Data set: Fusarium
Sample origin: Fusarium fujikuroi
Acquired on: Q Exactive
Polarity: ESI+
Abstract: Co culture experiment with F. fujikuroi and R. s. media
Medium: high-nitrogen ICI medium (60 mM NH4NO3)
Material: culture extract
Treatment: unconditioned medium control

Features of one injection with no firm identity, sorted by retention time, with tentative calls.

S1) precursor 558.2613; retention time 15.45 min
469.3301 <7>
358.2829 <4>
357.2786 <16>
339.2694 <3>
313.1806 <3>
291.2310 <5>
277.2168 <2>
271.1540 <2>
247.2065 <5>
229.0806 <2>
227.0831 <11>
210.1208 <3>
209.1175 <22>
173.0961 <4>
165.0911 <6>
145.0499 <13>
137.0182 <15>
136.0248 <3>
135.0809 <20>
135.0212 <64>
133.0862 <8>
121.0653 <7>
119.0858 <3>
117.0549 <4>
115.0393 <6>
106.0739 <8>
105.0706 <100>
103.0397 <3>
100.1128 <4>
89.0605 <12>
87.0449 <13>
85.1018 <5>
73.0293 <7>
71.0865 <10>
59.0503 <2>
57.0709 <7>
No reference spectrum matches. No confident formula. By mass alone: 135.0809 C9H11O+, 133.0862 C6H13O3+, 121.0653 C8H9O+, 115.0393 C5H7O3+, 105.0706 C8H9+, 89.0605 C4H9O2+, 87.0449 C4H7O2+, 85.1018 C6H13+, 73.0293 C3H5O2+.

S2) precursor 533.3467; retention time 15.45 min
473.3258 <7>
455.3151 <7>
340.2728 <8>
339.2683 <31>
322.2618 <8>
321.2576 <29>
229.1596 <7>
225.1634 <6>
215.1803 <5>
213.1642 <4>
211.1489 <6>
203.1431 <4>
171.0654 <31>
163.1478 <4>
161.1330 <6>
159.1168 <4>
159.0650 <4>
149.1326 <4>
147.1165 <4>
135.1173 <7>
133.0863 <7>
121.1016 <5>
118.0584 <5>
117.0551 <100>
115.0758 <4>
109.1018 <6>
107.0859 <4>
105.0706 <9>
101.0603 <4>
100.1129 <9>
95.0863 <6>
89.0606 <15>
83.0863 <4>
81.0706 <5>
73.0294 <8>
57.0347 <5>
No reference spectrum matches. No confident formula. By mass alone: 161.1330 C12H17+, 135.1173 C10H15+, 133.0863 C6H13O3+, 117.0551 C5H9O3+, 109.1018 C8H13+, 105.0706 C8H9+, 100.1129 C6H14N+, 95.0863 C7H11+, 89.0606 C4H9O2+, 73.0294 C3H5O2+.

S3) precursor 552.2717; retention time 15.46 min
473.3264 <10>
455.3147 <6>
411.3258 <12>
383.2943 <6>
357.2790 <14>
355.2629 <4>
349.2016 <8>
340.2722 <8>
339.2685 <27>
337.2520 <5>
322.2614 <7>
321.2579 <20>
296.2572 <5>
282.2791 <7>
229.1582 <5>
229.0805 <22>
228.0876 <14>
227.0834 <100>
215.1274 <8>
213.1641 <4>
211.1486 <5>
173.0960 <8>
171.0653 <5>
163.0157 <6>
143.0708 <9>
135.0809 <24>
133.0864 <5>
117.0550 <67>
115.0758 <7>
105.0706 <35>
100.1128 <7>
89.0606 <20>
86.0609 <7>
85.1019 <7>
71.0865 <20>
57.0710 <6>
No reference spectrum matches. No confident formula. By mass alone: 135.0809 C9H11O+, 117.0550 C5H9O3+, 115.0758 C6H11O2+, 105.0706 C8H9+, 100.1128 C6H14N+, 89.0606 C4H9O2+, 86.0609 C4H8NO+, 85.1019 C6H13+.
